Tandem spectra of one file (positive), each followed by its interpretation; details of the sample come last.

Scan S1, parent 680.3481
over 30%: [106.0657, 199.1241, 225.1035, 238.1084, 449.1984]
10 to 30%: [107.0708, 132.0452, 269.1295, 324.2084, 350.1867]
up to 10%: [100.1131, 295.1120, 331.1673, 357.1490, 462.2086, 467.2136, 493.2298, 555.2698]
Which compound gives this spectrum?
C39H46N5O6+; most likely C39H45N5O6 as [M+H]+. No structure assigned. Estimated probability 0.76. Retention 3.7 min.
Assigned peaks: 100.1131 C6H14N+; 106.0657 C7H8N+; 132.0452 C8H6NO+; 199.1241 C13H15N2+; 225.1035 C14H13N2O+; 238.1084 C12H16NO4+; 269.1295 C16H17N2O2+; 324.2084 C20H26N3O+; 331.1673 C18H23N2O4+; 350.1867 C18H26N2O5+•; 462.2086 C31H28NO3+

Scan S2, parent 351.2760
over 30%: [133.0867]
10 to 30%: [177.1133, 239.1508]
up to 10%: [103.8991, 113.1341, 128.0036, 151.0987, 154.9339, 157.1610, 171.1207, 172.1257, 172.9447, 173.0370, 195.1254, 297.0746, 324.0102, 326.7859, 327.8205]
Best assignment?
C18H39O6+; most likely C18H38O6 as [M+H]+. No structure assigned. This scan alone may not settle the call. Estimated probability 0.71. Retention 4.9 min.
Assigned peaks: 113.1341 C8H17+; 133.0867 C6H13O3+; 177.1133 C8H17O4+; 239.1508 C10H23O6+
Possible structures for C18H38O6 [M+H]+ (probability): 3,6,9,12,15-Pentaoxatricosan-1-ol, CCCCCCCCOCCOCCOCCOCCOCCO (0.29); CCCCC(CCC)OCCOCCOCCOCCOCCO (0.04); none of these (0.67)

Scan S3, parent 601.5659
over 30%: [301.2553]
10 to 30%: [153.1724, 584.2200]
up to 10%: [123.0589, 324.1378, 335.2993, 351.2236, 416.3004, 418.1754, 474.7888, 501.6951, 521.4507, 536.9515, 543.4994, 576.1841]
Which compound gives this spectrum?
Best ion formula, uncertain: C34H73N4O4+. This ion alone may not settle the call. Estimated probability 0.51. Retention 5.0 min.
Assigned peaks: 301.2553 C21H33O+

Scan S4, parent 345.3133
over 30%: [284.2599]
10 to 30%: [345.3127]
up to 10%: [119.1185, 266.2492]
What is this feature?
Best ion formula, uncertain: C19H41N2O3+. Estimated probability 0.59. Retention 4.3 min.
Assigned peaks: 266.2492 C17H32NO+ loss of C2H9NO2; 284.2599 C17H34NO2+ loss of C2H7NO; 345.3127 precursor

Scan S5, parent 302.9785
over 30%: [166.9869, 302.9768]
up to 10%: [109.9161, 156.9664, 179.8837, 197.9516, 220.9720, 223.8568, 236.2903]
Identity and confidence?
Formula candidates: C9H8ClN4O2S2+ 0.27. Retention 4.5 min.

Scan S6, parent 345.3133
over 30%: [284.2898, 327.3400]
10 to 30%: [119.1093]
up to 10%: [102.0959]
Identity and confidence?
Best ion formula, uncertain: C19H41N2O3+. This scan alone may not settle the call. Some main peaks are unassigned, so the spectrum may be mixed. Retention 4.3 min.

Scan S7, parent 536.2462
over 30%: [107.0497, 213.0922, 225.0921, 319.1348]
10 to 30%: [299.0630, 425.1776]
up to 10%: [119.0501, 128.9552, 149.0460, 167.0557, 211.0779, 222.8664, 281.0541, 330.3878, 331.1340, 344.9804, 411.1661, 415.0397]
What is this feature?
Best ion formula, uncertain: C34H34NO5+. Estimated probability 0.51. Retention 3.6 min.
Assigned peaks: 107.0497 C7H7O+; 149.0460 C5H9O5+; 213.0922 C14H13O2+; 225.0921 C15H13O2+; 319.1348 C21H19O3+; 331.1340 C22H19O3+; 425.1776 C28H25O4+

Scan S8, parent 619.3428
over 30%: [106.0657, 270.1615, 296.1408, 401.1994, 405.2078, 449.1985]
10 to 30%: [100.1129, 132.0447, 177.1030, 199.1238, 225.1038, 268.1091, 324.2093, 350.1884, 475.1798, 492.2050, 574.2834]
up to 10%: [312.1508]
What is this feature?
C37H43N6O3+; most likely C37H42N6O3 as [M+H]+. No structure assigned. Estimated probability 0.78. Retention 3.8 min.
Assigned peaks: 100.1129 C6H14N+; 106.0657 C7H8N+; 132.0447 C8H6NO+; 177.1030 C10H13N2O+; 199.1238 C13H15N2+; 225.1038 C14H13N2O+; 268.1091 C15H14N3O2+; 270.1615 C16H20N3O+; 296.1408 C17H18N3O2+; 312.1508 C21H18N3+; 324.2093 C20H26N3O+; 350.1884 C21H24N3O2+; 401.1994 C24H25N4O2+; 405.2078 C24H27N3O3+•; 449.1985 C28H25N4O2+; 475.1798 C29H23N4O3+; 492.2050 C29H26N5O3+; 574.2834 C35H36N5O3+ loss of C2H7N
Possible structures for C37H42N6O3 [M+H]+ (probability): CCNC(=O)Nc1ccc(Cc2ccc(NC(=O)Nc3ccc(Cc4ccc(NC(=O)NC5CCCCC5)cc4)cc3)cc2)cc1 (in silico) (0.15); none of these (0.85)

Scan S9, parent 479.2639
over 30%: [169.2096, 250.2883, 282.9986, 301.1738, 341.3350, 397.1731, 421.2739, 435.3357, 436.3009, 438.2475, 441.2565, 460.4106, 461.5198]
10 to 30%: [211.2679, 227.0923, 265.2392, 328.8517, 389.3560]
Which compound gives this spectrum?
Best ion formula, uncertain: C24H40NaO8+. This ion alone may not settle the call. Retention 5.0 min.

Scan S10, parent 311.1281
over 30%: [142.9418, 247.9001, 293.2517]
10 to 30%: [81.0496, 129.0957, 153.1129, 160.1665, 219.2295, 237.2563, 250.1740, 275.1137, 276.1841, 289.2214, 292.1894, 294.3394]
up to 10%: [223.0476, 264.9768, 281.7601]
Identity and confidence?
Best ion formula, uncertain: C14H28ClOS2+. This scan alone may not settle the call. Some main peaks are unassigned, so the spectrum may be mixed. Retention 3.6 min.

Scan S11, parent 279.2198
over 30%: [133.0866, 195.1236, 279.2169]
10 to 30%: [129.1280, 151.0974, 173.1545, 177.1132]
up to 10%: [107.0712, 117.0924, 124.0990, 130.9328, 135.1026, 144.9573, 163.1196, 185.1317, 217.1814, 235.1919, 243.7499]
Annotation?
By mass alone: 129.1280 C8H17O+. Retention 3.7 min.

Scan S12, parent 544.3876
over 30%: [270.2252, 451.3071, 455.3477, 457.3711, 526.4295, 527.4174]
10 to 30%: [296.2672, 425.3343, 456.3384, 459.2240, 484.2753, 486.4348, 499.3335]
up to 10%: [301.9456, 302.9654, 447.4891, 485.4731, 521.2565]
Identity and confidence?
Best ion formula, uncertain: C29H54NO8+. This scan alone may not settle the call. Some main peaks are unassigned, so the spectrum may be mixed. Retention 4.8 min.

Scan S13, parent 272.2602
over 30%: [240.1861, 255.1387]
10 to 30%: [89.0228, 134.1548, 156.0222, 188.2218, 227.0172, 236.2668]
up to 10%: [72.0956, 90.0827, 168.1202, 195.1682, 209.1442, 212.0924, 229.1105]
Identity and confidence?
Best ion formula, uncertain: C16H34NO2+. Some main peaks are unassigned, so the spectrum may be mixed. Retention 4.8 min.

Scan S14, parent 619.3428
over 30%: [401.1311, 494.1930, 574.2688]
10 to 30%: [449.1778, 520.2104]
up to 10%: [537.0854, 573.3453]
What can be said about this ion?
Best ion formula, uncertain: C37H43N6O3+. This scan alone may not settle the call. Retention 3.8 min.

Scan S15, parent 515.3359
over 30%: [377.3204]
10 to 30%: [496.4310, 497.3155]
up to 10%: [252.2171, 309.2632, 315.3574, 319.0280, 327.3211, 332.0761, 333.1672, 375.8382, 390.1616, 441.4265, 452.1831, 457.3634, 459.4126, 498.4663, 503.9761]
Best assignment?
Best ion formula, uncertain: C26H47N2O8+. This ion alone may not settle the call. Retention 4.7 min.

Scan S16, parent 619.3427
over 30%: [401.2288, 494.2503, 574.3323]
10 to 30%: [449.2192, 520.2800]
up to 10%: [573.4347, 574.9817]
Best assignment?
Best ion formula, uncertain: C37H43N6O3+. This scan alone may not settle the call. Retention 3.9 min.

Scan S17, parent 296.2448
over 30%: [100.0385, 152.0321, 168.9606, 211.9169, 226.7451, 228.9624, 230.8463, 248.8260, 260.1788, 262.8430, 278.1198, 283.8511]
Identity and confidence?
Best ion formula, uncertain: C14H34NO5+. This ion alone may not settle the call. Retention 3.8 min.

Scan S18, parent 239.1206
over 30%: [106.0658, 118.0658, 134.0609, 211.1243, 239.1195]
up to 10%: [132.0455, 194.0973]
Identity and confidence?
By mass alone: 118.0658 C8H8N+, 106.0658 C7H8N+. Retention 3.7 min.

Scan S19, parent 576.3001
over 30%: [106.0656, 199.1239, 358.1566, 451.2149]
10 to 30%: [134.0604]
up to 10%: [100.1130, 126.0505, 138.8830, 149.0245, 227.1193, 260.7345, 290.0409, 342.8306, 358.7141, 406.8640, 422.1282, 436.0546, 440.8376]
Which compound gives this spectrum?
C35H38N5O3+; most likely C35H37N5O3 as [M+H]+. No structure assigned. Class: Benzene and substituted derivatives. Estimated probability 0.71. Retention 4.1 min.
Assigned peaks: 106.0656 C7H8N+; 134.0604 C8H8NO+; 199.1239 C13H15N2+; 358.1566 C22H20N3O2+; 451.2149 C28H27N4O2+

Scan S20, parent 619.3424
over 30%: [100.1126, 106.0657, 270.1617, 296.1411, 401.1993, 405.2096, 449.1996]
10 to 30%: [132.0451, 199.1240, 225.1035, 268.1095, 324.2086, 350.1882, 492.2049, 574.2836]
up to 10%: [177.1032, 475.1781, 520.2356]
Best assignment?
C37H43N6O3+; most likely C37H42N6O3 as [M+H]+. No structure assigned. Estimated probability 0.78. Retention 4.1 min.
Assigned peaks: 100.1126 C6H14N+; 106.0657 C7H8N+; 132.0451 C8H6NO+; 177.1032 C10H13N2O+; 199.1240 C13H15N2+; 225.1035 C14H13N2O+; 268.1095 C15H14N3O2+; 270.1617 C16H20N3O+; 296.1411 C17H18N3O2+; 324.2086 C20H26N3O+; 350.1882 C21H24N3O2+; 401.1993 C24H25N4O2+; 405.2096 C27H25N4+; 449.1996 C28H25N4O2+; 475.1781 C29H23N4O3+; 492.2049 C29H26N5O3+; 574.2836 C35H36N5O3+ loss of C2H7N
Possible structures for C37H42N6O3 [M+H]+ (probability): CCNC(=O)Nc1ccc(Cc2ccc(NC(=O)Nc3ccc(Cc4ccc(NC(=O)NC5CCCCC5)cc4)cc3)cc2)cc1 (in silico) (0.15); none of these (0.85)

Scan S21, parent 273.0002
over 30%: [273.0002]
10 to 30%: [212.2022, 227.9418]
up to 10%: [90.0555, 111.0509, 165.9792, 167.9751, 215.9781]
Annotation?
Reads as inorganic or metal-containing ion. Estimated probability 0.80. Retention 3.8 min.

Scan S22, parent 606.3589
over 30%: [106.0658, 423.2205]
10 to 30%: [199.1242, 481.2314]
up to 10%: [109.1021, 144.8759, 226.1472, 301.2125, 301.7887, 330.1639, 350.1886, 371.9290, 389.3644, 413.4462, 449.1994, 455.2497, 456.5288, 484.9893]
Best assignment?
By mass alone: 109.1021 C8H13+, 106.0658 C7H8N+. Retention 4.3 min.

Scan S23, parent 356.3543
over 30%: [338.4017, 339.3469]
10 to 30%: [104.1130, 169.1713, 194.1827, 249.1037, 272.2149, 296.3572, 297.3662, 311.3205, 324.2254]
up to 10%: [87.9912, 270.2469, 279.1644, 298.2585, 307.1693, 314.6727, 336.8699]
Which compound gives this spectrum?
Best ion formula, uncertain: C22H46NO2+. Some main peaks are unassigned, so the spectrum may be mixed. Retention 4.6 min.

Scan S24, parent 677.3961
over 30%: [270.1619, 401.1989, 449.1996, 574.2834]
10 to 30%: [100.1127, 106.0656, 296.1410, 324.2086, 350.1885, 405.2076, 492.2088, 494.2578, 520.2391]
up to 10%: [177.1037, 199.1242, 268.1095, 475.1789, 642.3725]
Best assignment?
By mass alone: 106.0656 C7H8N+, 100.1127 C6H14N+. Retention 4.1 min.

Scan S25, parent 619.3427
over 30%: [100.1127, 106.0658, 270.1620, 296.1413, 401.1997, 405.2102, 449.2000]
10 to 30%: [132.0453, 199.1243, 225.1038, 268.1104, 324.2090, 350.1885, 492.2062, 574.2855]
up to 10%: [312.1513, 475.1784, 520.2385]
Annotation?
C37H43N6O3+; most likely C37H42N6O3 as [M+H]+. No structure assigned. Estimated probability 0.78. Retention 3.9 min.
Assigned peaks: 100.1127 C6H14N+; 106.0658 C7H8N+; 132.0453 C8H6NO+; 199.1243 C13H15N2+; 225.1038 C14H13N2O+; 268.1104 C15H14N3O2+; 270.1620 C16H20N3O+; 296.1413 C17H18N3O2+; 312.1513 C21H18N3+; 324.2090 C20H26N3O+; 350.1885 C21H24N3O2+; 401.1997 C24H25N4O2+; 405.2102 C27H25N4+; 449.2000 C28H25N4O2+; 475.1784 C29H23N4O3+; 492.2062 C29H26N5O3+; 520.2385 C31H30N5O3+ loss of C6H13N; 574.2855 C35H36N5O3+ loss of C2H7N
Possible structures for C37H42N6O3 [M+H]+ (probability): CCNC(=O)Nc1ccc(Cc2ccc(NC(=O)Nc3ccc(Cc4ccc(NC(=O)NC5CCCCC5)cc4)cc3)cc2)cc1 (in silico) (0.15); none of these (0.85)

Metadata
Sample origin: Homo sapiens
Mass spectrometer: LTQ Orbitrap Velos
Study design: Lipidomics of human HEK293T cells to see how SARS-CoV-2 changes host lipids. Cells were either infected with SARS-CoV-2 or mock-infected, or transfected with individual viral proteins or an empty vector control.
Material: cells
Treatment: viral protein NSP1 plasmid
Strain: HEK293T
Time: 48 h
Study: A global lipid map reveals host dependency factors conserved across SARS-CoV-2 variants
